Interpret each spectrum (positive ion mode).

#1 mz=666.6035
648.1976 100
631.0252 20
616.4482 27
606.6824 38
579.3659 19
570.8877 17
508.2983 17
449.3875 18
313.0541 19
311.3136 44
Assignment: Best ion formula, uncertain: C41H80NO5+. A better scan would help confirm this. Much of the strong signal is not assigned to this ion. Eluted at 96.9 min. Collision energy 35.

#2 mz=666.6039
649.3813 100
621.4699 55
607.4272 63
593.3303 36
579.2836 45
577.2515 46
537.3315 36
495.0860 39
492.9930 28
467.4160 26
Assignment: Best ion formula, uncertain: C41H80NO5+. A better scan would help confirm this. Much of the strong signal is not assigned to this ion. Eluted at 97.0 min. Collision energy 35.

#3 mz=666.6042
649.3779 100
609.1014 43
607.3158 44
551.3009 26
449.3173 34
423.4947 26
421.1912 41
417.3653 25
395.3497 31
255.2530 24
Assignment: Best ion formula, uncertain: C41H80NO5+. A better scan would help confirm this. Much of the strong signal is not assigned to this ion. Eluted at 97.1 min. Collision energy 35.

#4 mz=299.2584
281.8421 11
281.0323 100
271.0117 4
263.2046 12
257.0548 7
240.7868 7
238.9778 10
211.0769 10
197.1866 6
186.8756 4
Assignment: Ion formula C18H35O3+; adduct and structure open. A better scan would help confirm this. Much of the strong signal is not assigned to this ion. Eluted at 97.1 min. Collision energy 35.

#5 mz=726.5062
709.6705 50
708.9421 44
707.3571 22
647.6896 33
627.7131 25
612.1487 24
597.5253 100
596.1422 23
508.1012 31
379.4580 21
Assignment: Best ion formula, uncertain: C40H73NO8P+. Much of the strong signal is not assigned to this ion. The spectrum may be mixed. Eluted at 97.2 min. Collision energy 35.

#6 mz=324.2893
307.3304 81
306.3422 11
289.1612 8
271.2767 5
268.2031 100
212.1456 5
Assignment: Best ion formula, uncertain: C20H38NO2+. Much of the strong signal is not assigned to this ion. Eluted at 97.2 min. Collision energy 35.

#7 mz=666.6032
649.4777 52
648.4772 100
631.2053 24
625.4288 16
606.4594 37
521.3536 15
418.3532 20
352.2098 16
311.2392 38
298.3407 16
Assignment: Best ion formula, uncertain: C41H80NO5+. A better scan would help confirm this. Much of the strong signal is not assigned to this ion. Eluted at 97.2 min. Collision energy 35.

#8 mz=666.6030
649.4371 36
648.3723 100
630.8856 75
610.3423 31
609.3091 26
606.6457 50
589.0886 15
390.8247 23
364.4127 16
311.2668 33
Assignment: Best ion formula, uncertain: C41H80NO5+. A better scan would help confirm this. Much of the strong signal is not assigned to this ion. Eluted at 97.3 min. Collision energy 35.

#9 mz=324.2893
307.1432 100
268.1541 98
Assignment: Best ion formula, uncertain: C20H38NO2+. Much of the strong signal is not assigned to this ion. Eluted at 97.3 min. Collision energy 35.

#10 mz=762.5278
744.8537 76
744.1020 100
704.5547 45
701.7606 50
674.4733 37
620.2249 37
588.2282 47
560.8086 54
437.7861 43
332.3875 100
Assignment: Best ion formula, uncertain: C40H77NO10P+. Much of the strong signal is not assigned to this ion. Eluted at 97.3 min. Collision energy 35.

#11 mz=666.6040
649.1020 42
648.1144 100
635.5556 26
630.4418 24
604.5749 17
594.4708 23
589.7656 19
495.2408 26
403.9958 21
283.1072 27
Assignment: Best ion formula, uncertain: C41H80NO5+. A better scan would help confirm this. Much of the strong signal is not assigned to this ion. Eluted at 97.3 min. Collision energy 35.

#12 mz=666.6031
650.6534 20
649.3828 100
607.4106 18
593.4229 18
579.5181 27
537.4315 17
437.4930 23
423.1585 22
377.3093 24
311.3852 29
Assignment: Best ion formula, uncertain: C41H80NO5+. A better scan would help confirm this. Much of the strong signal is not assigned to this ion. Eluted at 97.4 min. Collision energy 35.

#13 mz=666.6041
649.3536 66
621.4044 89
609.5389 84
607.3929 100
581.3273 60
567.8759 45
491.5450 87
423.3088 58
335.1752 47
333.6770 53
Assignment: Best ion formula, uncertain: C41H80NO5+. A better scan would help confirm this. Much of the strong signal is not assigned to this ion. Eluted at 97.5 min. Collision energy 35.

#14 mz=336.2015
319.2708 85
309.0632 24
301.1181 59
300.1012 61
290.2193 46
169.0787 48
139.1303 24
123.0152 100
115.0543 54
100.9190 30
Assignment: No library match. No formula scored well. Eluted at 97.6 min. Collision energy 35.

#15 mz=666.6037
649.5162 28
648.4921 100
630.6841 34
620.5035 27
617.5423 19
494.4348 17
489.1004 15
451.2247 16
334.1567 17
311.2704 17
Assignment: Best ion formula, uncertain: C41H80NO5+. A better scan would help confirm this. Much of the strong signal is not assigned to this ion. Eluted at 97.7 min. Collision energy 35.

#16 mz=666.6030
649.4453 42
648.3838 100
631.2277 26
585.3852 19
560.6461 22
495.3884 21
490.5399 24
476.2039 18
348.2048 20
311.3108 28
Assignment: Best ion formula, uncertain: C41H80NO5+. A better scan would help confirm this. Much of the strong signal is not assigned to this ion. Eluted at 97.7 min. Collision energy 35.

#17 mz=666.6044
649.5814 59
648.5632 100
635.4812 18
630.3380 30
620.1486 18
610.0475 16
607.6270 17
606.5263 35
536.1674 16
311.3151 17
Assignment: Best ion formula, uncertain: C41H80NO5+. A better scan would help confirm this. Much of the strong signal is not assigned to this ion. Eluted at 97.7 min. Collision energy 35.

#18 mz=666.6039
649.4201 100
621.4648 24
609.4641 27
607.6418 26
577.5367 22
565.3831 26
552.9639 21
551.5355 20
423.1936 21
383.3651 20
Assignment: Best ion formula, uncertain: C41H80NO5+. A better scan would help confirm this. Much of the strong signal is not assigned to this ion. Eluted at 97.9 min. Collision energy 35.

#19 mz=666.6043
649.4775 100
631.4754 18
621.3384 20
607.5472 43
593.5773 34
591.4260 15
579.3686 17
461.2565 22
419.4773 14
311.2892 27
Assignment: Best ion formula, uncertain: C41H80NO5+. A better scan would help confirm this. Much of the strong signal is not assigned to this ion. Eluted at 98.0 min. Collision energy 35.

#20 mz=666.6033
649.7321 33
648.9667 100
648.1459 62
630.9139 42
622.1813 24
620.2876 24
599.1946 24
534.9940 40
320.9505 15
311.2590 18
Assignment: Best ion formula, uncertain: C41H80NO5+. A better scan would help confirm this. Much of the strong signal is not assigned to this ion. Eluted at 98.1 min. Collision energy 35.

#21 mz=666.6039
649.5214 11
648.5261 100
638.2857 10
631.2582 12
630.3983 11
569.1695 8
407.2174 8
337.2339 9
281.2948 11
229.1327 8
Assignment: Best ion formula, uncertain: C41H80NO5+. A better scan would help confirm this. Much of the strong signal is not assigned to this ion. Eluted at 98.1 min. Collision energy 35.

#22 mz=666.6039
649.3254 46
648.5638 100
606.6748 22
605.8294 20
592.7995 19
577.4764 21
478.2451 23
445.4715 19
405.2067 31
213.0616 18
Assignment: Best ion formula, uncertain: C41H80NO5+. A better scan would help confirm this. Much of the strong signal is not assigned to this ion. Eluted at 98.2 min. Collision energy 35.

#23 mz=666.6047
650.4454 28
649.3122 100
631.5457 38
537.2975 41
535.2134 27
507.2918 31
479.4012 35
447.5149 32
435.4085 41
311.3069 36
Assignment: Best ion formula, uncertain: C41H80NO5+. A better scan would help confirm this. Much of the strong signal is not assigned to this ion. Eluted at 98.4 min. Collision energy 35.

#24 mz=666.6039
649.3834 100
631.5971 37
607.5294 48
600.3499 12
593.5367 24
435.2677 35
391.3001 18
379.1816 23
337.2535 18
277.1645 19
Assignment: Best ion formula, uncertain: C41H80NO5+. A better scan would help confirm this. Much of the strong signal is not assigned to this ion. Eluted at 98.4 min. Collision energy 35.

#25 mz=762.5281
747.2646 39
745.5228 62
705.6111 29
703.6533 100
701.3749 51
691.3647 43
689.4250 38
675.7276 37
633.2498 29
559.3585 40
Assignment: Best ion formula, uncertain: C40H77NO10P+. Much of the strong signal is not assigned to this ion. Eluted at 98.5 min. Collision energy 35.

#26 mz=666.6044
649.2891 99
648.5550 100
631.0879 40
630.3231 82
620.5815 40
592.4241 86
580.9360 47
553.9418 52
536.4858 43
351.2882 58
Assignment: Best ion formula, uncertain: C41H80NO5+. A better scan would help confirm this. Much of the strong signal is not assigned to this ion. Eluted at 98.5 min. Collision energy 35.

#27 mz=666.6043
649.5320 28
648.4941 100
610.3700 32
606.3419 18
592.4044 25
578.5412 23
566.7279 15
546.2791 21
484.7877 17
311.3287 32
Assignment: Best ion formula, uncertain: C41H80NO5+. A better scan would help confirm this. Much of the strong signal is not assigned to this ion. Eluted at 98.6 min. Collision energy 35.

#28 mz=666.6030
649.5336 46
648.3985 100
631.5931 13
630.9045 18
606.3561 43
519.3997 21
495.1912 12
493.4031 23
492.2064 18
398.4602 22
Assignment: Best ion formula, uncertain: C41H80NO5+. A better scan would help confirm this. Much of the strong signal is not assigned to this ion. Eluted at 98.6 min. Collision energy 35.

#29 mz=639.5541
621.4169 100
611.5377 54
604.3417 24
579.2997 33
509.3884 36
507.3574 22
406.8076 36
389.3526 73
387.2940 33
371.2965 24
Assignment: Best ion formula, uncertain: C39H75O6+. A better scan would help confirm this. Much of the strong signal is not assigned to this ion. Eluted at 98.8 min. Collision energy 35.

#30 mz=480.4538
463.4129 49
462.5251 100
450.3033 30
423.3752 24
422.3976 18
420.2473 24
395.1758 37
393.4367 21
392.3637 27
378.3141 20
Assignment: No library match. No formula scored well. Eluted at 98.8 min. Collision energy 35.

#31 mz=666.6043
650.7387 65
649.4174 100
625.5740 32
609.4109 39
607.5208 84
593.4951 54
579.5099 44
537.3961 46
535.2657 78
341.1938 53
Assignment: Best ion formula, uncertain: C41H80NO5+. A better scan would help confirm this. Much of the strong signal is not assigned to this ion. Eluted at 98.8 min. Collision energy 35.

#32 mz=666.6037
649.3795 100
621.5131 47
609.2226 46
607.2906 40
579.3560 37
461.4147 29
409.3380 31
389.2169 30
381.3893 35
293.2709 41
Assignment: Best ion formula, uncertain: C41H80NO5+. A better scan would help confirm this. Much of the strong signal is not assigned to this ion. Eluted at 98.9 min. Collision energy 35.

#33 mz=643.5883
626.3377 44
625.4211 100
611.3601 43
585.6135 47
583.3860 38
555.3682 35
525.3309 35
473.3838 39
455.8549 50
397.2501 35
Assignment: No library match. No formula scored well. Eluted at 98.9 min. Collision energy 35.

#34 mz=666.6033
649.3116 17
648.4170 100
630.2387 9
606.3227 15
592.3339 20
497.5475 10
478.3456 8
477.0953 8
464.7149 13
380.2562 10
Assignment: Best ion formula, uncertain: C41H80NO5+. A better scan would help confirm this. Much of the strong signal is not assigned to this ion. Eluted at 99.0 min. Collision energy 35.

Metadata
MS platform: LTQ-FT (Thermo Fisher Scientific)
This injection: blank injection
Title: LC-MS analysis of parsley
